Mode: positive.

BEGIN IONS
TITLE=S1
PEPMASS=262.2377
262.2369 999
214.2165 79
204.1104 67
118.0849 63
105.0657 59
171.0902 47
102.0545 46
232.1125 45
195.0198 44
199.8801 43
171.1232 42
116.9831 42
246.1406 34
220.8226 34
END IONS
Tentative composition C14H32NO3+. Observed at 189 s.

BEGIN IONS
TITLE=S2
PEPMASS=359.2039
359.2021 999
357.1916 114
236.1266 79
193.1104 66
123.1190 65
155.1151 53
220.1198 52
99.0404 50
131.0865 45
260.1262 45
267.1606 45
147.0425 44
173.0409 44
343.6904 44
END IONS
Tentative composition C22H31O2S+. Observed at 168 s.

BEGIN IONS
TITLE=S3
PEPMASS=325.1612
325.1617 999 precursor
323.1816 438
265.1421 361
123.1171 295 C9H15+
81.0705 104 C6H9+
263.1644 74
183.1361 52 C9H20NaO2+
105.0691 30 C8H9+
95.0486 29 C6H7O+
314.2069 27
267.1127 24
82.0795 24
79.0536 23 C6H7+
83.0085 23
END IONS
C15H26NaO6+; most likely C15H26O6 as [M+Na]+. No structure assigned. Observed at 198 s.
Structure candidates for C15H26O6 [M+Na]+, most likely first: 2,2-bis(acetyloxymethyl)heptyl acetate, CCCCCC(COC(C)=O)(COC(C)=O)COC(C)=O 0.08 | (3,6-diacetyloxy-2,4-dimethylheptyl) acetate, CC(=O)OCC(C)C(OC(C)=O)C(C)CC(C)OC(C)=O 0.08 | not listed 0.84

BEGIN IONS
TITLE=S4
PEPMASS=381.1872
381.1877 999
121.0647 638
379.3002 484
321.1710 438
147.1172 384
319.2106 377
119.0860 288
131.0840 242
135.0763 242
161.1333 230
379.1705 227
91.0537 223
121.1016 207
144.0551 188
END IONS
Tentative composition C18H30NaO7+. This scan alone may not settle the call. Observed at 191 s.

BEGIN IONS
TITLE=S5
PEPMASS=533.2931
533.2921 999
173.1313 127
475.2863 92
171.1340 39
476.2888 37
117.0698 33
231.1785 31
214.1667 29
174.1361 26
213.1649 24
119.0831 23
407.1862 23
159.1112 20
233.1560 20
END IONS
Low-mass fragments fit 117.0698 C9H9+. Observed at 197 s.

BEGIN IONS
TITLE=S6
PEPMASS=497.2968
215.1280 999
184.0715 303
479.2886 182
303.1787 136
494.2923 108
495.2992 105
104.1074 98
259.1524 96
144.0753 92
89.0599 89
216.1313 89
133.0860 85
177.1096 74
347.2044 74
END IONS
Low-mass fragments fit 133.0860 C6H13O3+, 104.1074 C5H14NO+, 89.0599 C4H9O2+. Observed at 161 s.

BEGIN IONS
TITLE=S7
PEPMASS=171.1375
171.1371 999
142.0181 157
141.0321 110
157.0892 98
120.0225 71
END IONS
Tentative composition C10H19O2+. Observed at 198 s.

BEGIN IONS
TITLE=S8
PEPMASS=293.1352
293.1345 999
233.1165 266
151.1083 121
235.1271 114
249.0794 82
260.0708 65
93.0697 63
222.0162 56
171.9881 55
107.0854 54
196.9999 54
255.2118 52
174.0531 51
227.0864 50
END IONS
Tentative composition C14H22NaO5+. Observed at 169 s.

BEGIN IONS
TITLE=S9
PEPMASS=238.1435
238.1431 999 precursor
178.1219 526 C11H16NO+ loss of C2H4O2
136.1115 75 C9H14N+
148.0758 53 C9H10NO+ loss of C4H10O2
150.1277 46 C10H16N+ loss of C3H4O3
179.1283 26
120.0816 25
109.0641 19
94.0637 16
119.0865 15
137.0960 14
END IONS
C13H20NO3+; most likely C13H19NO3 as [M+H]+. No structure assigned. Observed at 188 s.

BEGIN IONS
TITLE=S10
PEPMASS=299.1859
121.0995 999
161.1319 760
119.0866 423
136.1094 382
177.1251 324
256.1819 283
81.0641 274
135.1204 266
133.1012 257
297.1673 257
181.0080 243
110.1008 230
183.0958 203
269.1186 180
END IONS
Tentative composition C16H27O5+. Some main peaks are unassigned, so the spectrum may be mixed. Observed at 183 s.

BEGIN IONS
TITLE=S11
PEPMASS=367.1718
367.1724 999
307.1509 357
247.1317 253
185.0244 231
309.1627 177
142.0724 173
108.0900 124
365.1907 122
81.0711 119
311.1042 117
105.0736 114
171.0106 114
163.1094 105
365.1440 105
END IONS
Tentative composition C17H28NaO7+. This scan alone may not settle the call. Observed at 176 s.

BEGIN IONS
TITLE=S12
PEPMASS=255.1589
195.1374 999 C12H19O2+ loss of C2H4O2
255.1619 316
151.1469 174 C11H19+
137.0962 163 C9H13O+
135.1162 132 C10H15+
123.1120 113
199.0953 108 C10H15O4+ loss of C4H8
164.0204 82
193.1673 82
99.0818 79
81.0724 76
135.0801 71 C9H11O+
91.0544 70 C7H7+
194.1600 63
END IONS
Tentative composition C14H23O4+. Observed at 184 s.

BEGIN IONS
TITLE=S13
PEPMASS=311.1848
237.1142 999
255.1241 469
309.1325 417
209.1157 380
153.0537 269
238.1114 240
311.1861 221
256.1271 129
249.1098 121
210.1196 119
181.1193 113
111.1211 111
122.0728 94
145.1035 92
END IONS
Tentative composition C17H27O5+. This scan alone may not settle the call. Observed at 199 s.

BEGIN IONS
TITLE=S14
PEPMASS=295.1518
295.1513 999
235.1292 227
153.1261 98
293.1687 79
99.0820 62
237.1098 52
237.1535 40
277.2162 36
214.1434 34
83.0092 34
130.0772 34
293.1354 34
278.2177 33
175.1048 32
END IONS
Tentative composition C14H24NaO5+. Observed at 173 s.

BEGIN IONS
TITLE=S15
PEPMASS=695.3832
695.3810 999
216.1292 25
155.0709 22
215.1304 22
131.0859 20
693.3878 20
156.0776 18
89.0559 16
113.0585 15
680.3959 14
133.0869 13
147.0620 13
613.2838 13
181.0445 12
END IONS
Ion formula C31H60NaO15+; adduct and structure open. This ion alone may not settle the call. Observed at 166 s.

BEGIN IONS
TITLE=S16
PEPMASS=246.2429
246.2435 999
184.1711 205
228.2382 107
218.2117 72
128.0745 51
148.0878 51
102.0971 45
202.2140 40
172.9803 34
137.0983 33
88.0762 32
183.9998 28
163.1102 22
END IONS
Tentative composition C14H32NO2+. Observed at 185 s.

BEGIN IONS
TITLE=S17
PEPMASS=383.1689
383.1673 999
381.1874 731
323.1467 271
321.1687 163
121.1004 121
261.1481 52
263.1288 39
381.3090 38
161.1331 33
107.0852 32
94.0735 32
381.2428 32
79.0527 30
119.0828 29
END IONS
C17H28NaO8+; most likely C17H28O8 as [M+Na]+. No structure assigned. Observed at 181 s.

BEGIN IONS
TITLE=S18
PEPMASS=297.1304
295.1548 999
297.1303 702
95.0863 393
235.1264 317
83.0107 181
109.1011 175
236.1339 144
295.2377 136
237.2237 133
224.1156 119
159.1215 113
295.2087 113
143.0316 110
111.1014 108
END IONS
Ion formula C13H22NaO6+; adduct and structure open. This scan alone may not settle the call. Some main peaks are unassigned, so the spectrum may be mixed. Observed at 173 s.

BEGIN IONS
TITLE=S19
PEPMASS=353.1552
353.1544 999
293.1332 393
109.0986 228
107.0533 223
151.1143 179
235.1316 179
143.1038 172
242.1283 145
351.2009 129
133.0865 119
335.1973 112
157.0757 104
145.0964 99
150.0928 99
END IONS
Tentative composition C16H26NaO7+. This scan alone may not settle the call. Observed at 169 s.

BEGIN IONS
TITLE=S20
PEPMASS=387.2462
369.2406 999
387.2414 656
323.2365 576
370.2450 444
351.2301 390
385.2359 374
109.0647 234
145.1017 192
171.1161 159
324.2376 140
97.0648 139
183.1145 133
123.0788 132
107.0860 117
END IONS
Low-mass fragments fit 171.1161 C13H15+, 145.1017 C11H13+, 109.0647 C7H9O+, 107.0860 C8H11+, 97.0648 C6H9O+. Observed at 197 s.

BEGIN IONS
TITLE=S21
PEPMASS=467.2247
467.2245 999 precursor
147.1159 256 C11H15+
407.2036 218 C20H32NaO7+ loss of C2H4O2
91.0539 132 C7H7+
93.0711 99
409.1807 94 C19H30NaO8+ loss of C3H6O
465.2126 91
405.1872 67 C20H30NaO7+ loss of C2H6O2
465.3358 49
173.1324 46 C13H17+
321.1978 45
145.0990 44
151.1095 38 C8H16NaO+
105.0697 37 C8H9+
END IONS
Tentative composition C22H36NaO9+. Observed at 191 s.

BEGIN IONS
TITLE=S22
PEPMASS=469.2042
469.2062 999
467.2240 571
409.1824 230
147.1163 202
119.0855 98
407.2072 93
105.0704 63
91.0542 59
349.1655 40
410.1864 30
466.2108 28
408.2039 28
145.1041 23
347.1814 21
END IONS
Neutral losses: C2H4O2 to 409.1824. Low-mass fragments fit 147.1163 C11H15+, 119.0855 C9H11+, 105.0704 C8H9+, 91.0542 C7H7+. Observed at 189 s.

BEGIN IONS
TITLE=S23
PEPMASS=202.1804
202.1800 999 precursor
174.1853 298 C10H24NO+ loss of CO
184.1699 122 C11H22NO+ loss of H2O
156.1780 31
173.8293 27
84.0508 18
156.9757 17
176.0077 15
185.1778 15
141.0200 15
131.0501 14
150.0829 14
164.9578 14
165.1519 14
END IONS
[M+H]+ of C11H23NO2; best candidate, uncertain: CCCCCC(CC)NC(C)C(=O)O. This scan alone may not settle the call. Observed at 182 s.
Structure candidates for C11H23NO2 [M+H]+, most likely first: CCCCCC(CC)NC(C)C(=O)O 0.61 | not listed 0.39

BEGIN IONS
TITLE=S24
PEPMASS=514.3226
215.1284 999 C11H19O4+
479.2844 376 C23H43O10+ loss of H2O + NH3
177.1080 141
133.0849 137 C6H13O3+
303.1833 134
391.2317 110
197.1161 90 C11H17O3+
89.0585 85
125.0936 85
216.1309 82
497.2936 76 C23H45O11+ loss of NH3
259.1525 66 C13H23O5+
435.2542 63
512.2562 62
END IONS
C23H48NO11+; most likely C23H44O11 as [M+NH4]+. No structure assigned. This scan alone may not settle the call. Observed at 161 s.
Structure candidates for C23H44O11 [M+NH4]+, most likely first: O=C(O)CCCCCCCC(=O)OCCOCCOCCOCCOCCOCCOCCO (in silico) 0.16 | not listed 0.84

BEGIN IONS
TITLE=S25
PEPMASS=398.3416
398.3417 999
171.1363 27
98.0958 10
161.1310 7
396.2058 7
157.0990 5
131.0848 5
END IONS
Tentative composition C27H44NO+. Observed at 197 s.

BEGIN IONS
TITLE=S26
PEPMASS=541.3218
215.1271 999 C11H19O4+
89.0600 336 C4H9O2+
259.1551 239 C13H23O5+
133.0871 136
303.1811 133 C15H27O6+
479.2886 99
216.1290 97
97.1014 84 C7H13+
177.1148 79
125.0982 77
523.3008 77
197.1226 67
260.1607 62
124.0817 61
END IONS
C25H49O12+; most likely C25H48O12 as [M+H]+. No structure assigned. This scan alone may not settle the call. Observed at 161 s.
Structure candidates for C25H48O12 [M+H]+, most likely first: O=C(O)CCCCCCCC(=O)OCCOCCOCCOCCOCCOCCOCCOCCO (in silico) 0.15 | not listed 0.85

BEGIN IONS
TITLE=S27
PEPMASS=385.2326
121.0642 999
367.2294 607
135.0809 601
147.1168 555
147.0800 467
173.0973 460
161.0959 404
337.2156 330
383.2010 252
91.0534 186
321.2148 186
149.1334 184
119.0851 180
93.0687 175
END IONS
Neutral losses: CH2O2 + H2O to 321.2148. Low-mass fragments fit 147.1168 C11H15+, 135.0809 C9H11O+, 119.0851 C9H11+, 91.0534 C7H7+. Observed at 190 s.

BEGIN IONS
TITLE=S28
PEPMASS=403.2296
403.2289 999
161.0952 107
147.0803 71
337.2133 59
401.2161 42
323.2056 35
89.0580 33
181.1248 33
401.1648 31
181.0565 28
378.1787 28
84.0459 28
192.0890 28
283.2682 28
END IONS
No annotation. Observed at 169 s.

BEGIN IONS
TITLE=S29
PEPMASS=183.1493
156.1375 999 C9H18NO+ loss of HCN
183.1500 420 precursor
159.9685 258
85.0551 116
90.9455 84
97.9672 82
168.0543 82
125.9846 80
157.1406 77
141.9597 63
116.9770 46
141.9931 29
END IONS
Tentative composition C10H19N2O+. Observed at 186 s.

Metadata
Sample origin: Homo sapiens
Acquired on: maXis
Study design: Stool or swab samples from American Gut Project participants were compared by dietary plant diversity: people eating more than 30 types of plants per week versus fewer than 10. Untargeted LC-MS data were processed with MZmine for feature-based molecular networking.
Method: maXis QTOF LC-MS
Data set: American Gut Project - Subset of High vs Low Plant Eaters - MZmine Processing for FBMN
Tags: Metabolomics, Feature Based Molecular Networking
